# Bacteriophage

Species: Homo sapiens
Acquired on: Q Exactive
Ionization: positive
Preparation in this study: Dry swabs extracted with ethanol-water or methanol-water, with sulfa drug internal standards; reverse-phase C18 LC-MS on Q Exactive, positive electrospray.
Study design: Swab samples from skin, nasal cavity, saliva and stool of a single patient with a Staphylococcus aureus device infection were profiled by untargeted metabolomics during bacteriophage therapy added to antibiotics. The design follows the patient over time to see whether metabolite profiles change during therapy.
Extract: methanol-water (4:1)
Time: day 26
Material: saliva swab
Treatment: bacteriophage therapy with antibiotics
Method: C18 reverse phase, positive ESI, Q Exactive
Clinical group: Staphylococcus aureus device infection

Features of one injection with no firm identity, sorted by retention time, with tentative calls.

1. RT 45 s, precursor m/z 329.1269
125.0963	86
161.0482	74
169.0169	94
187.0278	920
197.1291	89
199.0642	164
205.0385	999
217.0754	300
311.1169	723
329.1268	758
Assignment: Neutral losses: H2O to 311.1169. Small ions: 125.0963 C8H13O+. No formula scored well. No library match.

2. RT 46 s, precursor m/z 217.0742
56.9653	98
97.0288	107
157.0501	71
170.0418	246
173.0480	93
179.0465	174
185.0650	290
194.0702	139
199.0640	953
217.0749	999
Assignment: Neutral losses: H2O to 199.0640. Small ions: 97.0288 C5H5O2+. No formula scored well. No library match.

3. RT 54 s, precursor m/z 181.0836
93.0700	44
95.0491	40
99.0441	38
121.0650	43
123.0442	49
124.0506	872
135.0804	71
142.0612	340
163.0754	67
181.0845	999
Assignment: The ion is C8H14NaO3+. Another ion of the same compound would help confirm this.

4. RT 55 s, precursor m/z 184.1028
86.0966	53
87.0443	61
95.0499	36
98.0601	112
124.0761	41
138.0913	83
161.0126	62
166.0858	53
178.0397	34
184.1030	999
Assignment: No formula scored well. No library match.

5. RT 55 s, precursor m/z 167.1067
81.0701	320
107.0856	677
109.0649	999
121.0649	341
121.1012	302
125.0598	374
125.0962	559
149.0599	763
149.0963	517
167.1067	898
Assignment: C10H15O2+; most likely C10H14O2 as [M+H]+. No structure assigned.
Fragment ions: 167.1067 precursor; 149.0963 C10H13O+; 125.0962 C8H13O+; 125.0598 C7H9O2+; 121.1012 C9H13+; 121.0649 C8H9O+; 109.0649 C7H9O+; 107.0856 C8H11+; 81.0701 C6H9+

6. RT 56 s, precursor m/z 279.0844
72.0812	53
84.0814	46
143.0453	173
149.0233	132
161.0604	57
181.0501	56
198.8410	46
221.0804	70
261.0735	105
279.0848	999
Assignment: Neutral losses: H2O to 261.0735. Small ions: 143.0453 C5H7N2O3+, 84.0814 C5H10N+, 72.0812 C4H10N+. Often a marker: 84.0814 (lysine or pipecolate immonium); isomers are possible. No formula scored well. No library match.

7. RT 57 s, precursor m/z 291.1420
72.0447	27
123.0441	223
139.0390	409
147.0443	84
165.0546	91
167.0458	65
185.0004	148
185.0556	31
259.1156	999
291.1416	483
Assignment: Neutral losses: CH4O to 259.1156. Small ions: 123.0441 C7H7O2+. No formula scored well. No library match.

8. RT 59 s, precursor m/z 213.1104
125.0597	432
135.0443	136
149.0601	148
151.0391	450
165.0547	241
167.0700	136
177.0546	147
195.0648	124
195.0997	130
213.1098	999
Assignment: Tentative composition C9H18NaO4+. This spectrum alone may not be enough to confirm it.

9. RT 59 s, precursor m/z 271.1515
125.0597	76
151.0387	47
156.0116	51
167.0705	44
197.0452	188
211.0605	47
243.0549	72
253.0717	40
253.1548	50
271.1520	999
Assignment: No formula scored well. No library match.

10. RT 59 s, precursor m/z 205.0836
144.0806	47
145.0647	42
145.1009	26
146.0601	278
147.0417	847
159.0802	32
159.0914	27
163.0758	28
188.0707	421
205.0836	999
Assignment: Tentative composition C10H14NaO3+. This scan alone may not settle the call.
Structure candidates for C10H14O3 [M+Na]+, most likely first: 2,2,6-trimethyl-7,7a-dihydro-3aH-1,3-benzodioxol-4-one, CC1=CC(=O)C2OC(C)(C)OC2C1 0.06; 2,2-dimethyl-4,4a,8,8a-tetrahydro-1,3-benzodioxin-5-one, CC1(C)OCC2C(=O)C=CCC2O1 0.04; 5-[(4S)-2,2-dimethyl-1,3-dioxolan-4-yl]penta-2,4-dienal, CC1(C)OCC(C=CC=CC=O)O1 0.04; 2,2,3a-trimethyl-4,7a-dihydro-1,3-benzodioxol-5-one, CC1(C)OC2C=CC(=O)CC2(C)O1 0.03; something else 0.83
Fragment ions: 205.0836 precursor; 147.0417 C7H8NaO2+; 145.0647 C10H9O+

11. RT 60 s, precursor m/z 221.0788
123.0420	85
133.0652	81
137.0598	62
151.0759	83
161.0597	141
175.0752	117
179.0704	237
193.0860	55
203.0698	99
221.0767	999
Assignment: Small ions: 151.0759 C9H11O2+. No formula scored well. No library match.

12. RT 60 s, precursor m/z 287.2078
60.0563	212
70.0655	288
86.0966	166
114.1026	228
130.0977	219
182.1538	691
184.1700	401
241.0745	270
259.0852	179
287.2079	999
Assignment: C13H27N4O3+; most likely C13H26N4O3 as [M+H]+. No structure assigned. Class: Carboxylic acids and derivatives.
Fragment ions: 287.2079 precursor; 184.1700 C11H22NO+; 182.1538 C11H20NO+; 130.0977 C5H12N3O+; 114.1026 C5H12N3+; 86.0966 C5H12N+; 70.0655 C4H8N+

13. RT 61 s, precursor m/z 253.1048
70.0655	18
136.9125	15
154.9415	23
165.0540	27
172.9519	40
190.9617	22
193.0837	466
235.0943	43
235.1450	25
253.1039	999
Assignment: C11H18NaO5+; most likely C11H18O5 as [M+Na]+. No structure assigned.
Fragment ions: 253.1039 precursor; 235.0943 C11H16NaO4+; 193.0837 C9H14NaO3+; 165.0540 C9H9O3+

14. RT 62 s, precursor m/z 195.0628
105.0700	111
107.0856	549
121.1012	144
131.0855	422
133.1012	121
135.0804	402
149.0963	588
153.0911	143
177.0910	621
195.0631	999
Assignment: Tentative composition C8H12NaO4+.

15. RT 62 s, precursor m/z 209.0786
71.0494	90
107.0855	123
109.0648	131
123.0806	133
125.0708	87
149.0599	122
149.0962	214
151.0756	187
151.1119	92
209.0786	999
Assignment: Small ions: 123.0806 C8H11O+, 109.0648 C7H9O+, 107.0855 C8H11+, 71.0494 C4H7O+. No formula scored well. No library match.

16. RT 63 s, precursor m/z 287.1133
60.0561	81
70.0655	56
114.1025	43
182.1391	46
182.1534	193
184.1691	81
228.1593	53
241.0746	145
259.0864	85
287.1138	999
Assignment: Small ions: 114.1025 C5H12N3+, 70.0655 C4H8N+. Often a marker: 70.0655 (proline immonium); isomers are possible. No formula scored well. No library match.

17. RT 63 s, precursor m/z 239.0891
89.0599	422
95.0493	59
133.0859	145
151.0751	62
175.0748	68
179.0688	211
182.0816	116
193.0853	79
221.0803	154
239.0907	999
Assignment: Neutral losses: C2H4O2 to 179.0688. Small ions: 133.0859 C6H13O3+, 95.0493 C6H7O+, 89.0599 C4H9O2+. Often a marker: 133.0859 (polyethylene glycol unit), 89.0599 (polyethylene glycol unit); isomers are possible. No formula scored well. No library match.

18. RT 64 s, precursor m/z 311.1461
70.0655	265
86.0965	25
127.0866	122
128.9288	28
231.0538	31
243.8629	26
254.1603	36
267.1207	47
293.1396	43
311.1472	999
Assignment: Small ions: 127.0866 C6H11N2O+, 86.0965 C5H12N+, 70.0655 C4H8N+. Often a marker: 70.0655 (proline immonium); isomers are possible. Candidate ion formulas, none certain: C12H19N6O4+ (score 0.29, explains 59%). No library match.

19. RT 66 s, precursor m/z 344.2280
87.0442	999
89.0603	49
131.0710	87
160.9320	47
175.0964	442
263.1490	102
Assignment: Tentatively heptaethylene glycol, OCCOCCOCCOCCOCCOCCOCCO (C14H30O8, [M+NH4]+).
Structure candidates for C14H30O8 [M+NH4]+, most likely first: heptaethylene glycol, OCCOCCOCCOCCOCCOCCOCCO 0.67; something else 0.33
Fragment ions: 263.1490 C12H23O6+; 175.0964 C8H15O4+; 131.0710 C6H11O3+; 89.0603 C4H9O2+; 87.0442 C4H7O2+

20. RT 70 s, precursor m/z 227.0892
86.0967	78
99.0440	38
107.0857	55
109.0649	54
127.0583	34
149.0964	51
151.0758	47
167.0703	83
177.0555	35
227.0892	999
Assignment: Small ions: 99.0440 C5H7O2+. No formula scored well. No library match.

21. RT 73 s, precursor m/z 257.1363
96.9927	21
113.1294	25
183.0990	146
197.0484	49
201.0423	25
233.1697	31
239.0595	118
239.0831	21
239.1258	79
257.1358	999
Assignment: The ion is C11H22NaO5+. This scan alone may not settle the call.

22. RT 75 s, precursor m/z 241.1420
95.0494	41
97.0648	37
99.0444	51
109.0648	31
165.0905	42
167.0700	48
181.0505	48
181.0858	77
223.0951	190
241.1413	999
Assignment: Small ions: 109.0648 C7H9O+, 99.0444 C5H7O2+, 97.0648 C6H9O+, 95.0494 C6H7O+. No formula scored well. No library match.

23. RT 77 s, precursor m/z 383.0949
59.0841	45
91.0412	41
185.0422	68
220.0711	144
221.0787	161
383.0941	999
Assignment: Tentative composition C15H20NaO10+.
Fragment ions: 383.0941 precursor; 221.0787 C10H14NaO4+; 220.0711 C10H13NaO4+•; 185.0422 C6H10NaO5+

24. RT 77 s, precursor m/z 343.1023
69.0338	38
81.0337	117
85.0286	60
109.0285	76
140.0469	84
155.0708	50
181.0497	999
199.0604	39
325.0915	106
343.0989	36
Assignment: Tentatively COc1cc(C(=O)OCC2OC(O)C(O)C(O)C2O)cc(OC)c1O or a related isomer (C15H20O10, [M+H-H2O]+). Class: Tannins.
Structure candidates for C15H20O10 [M+H-H2O]+, most likely first: COc1cc(C(=O)OCC2OC(O)C(O)C(O)C2O)cc(OC)c1O 0.59; Benzoic acid + 1O, 2MeO, O-Hex, COc1cc(C(=O)OC2OC(CO)C(O)C(O)C2O)cc(OC)c1O 0.05; something else 0.36
Fragment ions: 343.0989 precursor; 325.0915 C15H17O8+; 181.0497 C9H9O4+; 155.0708 C8H11O3+; 109.0285 C6H5O2+; 85.0286 C4H5O2+; 81.0337 C5H5O+

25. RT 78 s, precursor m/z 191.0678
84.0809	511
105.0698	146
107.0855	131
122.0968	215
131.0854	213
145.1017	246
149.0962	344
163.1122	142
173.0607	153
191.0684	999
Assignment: Small ions: 107.0855 C8H11+, 105.0698 C8H9+, 84.0809 C5H10N+. Often a marker: 84.0809 (lysine or pipecolate immonium); isomers are possible. No formula scored well. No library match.

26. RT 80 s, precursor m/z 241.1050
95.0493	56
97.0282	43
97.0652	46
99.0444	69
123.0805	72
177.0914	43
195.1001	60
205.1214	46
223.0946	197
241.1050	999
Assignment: Tentative composition C10H18NaO5+. This scan alone may not settle the call.
Fragment ions: 241.1050 precursor; 223.0946 C10H16NaO4+; 195.1001 C9H16NaO3+; 123.0805 C8H11O+; 99.0444 C5H7O2+; 97.0652 C6H9O+; 97.0282 C5H5O2+; 95.0493 C6H7O+

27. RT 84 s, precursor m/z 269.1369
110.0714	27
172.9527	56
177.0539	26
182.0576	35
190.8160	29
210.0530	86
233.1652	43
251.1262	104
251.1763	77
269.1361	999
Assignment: Tentative composition C12H22NaO5+. This scan alone may not settle the call.

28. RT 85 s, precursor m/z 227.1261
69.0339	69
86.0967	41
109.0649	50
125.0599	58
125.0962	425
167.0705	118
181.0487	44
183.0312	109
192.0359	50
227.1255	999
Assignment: Small ions: 167.0705 C9H11O3+, 125.0962 C8H13O+, 125.0599 C7H9O2+, 109.0649 C7H9O+, 86.0967 C5H12N+. No formula scored well. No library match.

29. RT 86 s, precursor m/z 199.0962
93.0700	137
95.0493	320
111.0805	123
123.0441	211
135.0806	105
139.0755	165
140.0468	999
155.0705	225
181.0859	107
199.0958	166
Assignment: Tentative composition C10H15O4+. This scan alone may not settle the call.
Fragment ions: 199.0958 precursor; 181.0859 C10H13O3+; 155.0705 C8H11O3+; 140.0468 C7H8O3+•; 139.0755 C8H11O2+; 135.0806 C9H11O+; 123.0441 C7H7O2+; 111.0805 C7H11O+; 95.0493 C6H7O+; 93.0700 C7H9+

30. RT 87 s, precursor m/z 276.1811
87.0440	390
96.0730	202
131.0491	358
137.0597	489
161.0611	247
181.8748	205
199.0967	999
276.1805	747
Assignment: The ion is C13H26NO5+. This scan alone may not settle the call.
Structure candidates for C13H26NO5 [M]+, most likely first: C[N+](C)(C)CCOC(=O)CC(O)CCCCC(=O)O (in silico) 0.10; something else 0.90
Fragment ions: 276.1805 precursor; 199.0967 C10H15O4+; 137.0597 C8H9O2+; 131.0491 C9H7O+; 87.0440 C4H7O2+

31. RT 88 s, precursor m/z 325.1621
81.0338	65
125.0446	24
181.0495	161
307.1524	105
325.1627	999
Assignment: Tentative composition C15H26NaO6+.
Fragment ions: 325.1627 precursor; 307.1524 C15H24NaO5+; 125.0446 C3H9O5+; 81.0338 C5H5O+

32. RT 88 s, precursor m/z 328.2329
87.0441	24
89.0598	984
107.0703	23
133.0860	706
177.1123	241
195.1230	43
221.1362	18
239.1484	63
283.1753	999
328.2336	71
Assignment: Tentatively CCOCCOCCOCCOCCOCCOCCO (C14H30O7, [M+NH4]+). Class: Organooxygen compounds.
Structure candidates for C14H30O7 [M+NH4]+, most likely first: CCOCCOCCOCCOCCOCCOCCO 0.63; something else 0.37
Fragment ions: 328.2336 precursor; 283.1753 C12H27O7+; 239.1484 C10H23O6+; 195.1230 C8H19O5+; 177.1123 C8H17O4+; 133.0860 C6H13O3+; 89.0598 C4H9O2+

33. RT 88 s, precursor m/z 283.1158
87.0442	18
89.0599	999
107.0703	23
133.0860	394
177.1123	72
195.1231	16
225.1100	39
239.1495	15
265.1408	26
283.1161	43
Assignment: Small ions: 133.0860 C6H13O3+, 89.0599 C4H9O2+. Often a marker: 133.0860 (polyethylene glycol unit), 89.0599 (polyethylene glycol unit); isomers are possible. No formula scored well. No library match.

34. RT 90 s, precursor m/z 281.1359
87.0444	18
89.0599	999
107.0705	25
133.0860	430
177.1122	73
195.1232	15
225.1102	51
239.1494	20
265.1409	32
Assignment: Tentative composition C13H22NaO5+. Another ion of the same compound would help confirm this.
Fragment ions: 225.1102 C10H18NaO4+; 177.1122 C8H17O4+; 133.0860 C6H13O3+; 89.0599 C4H9O2+
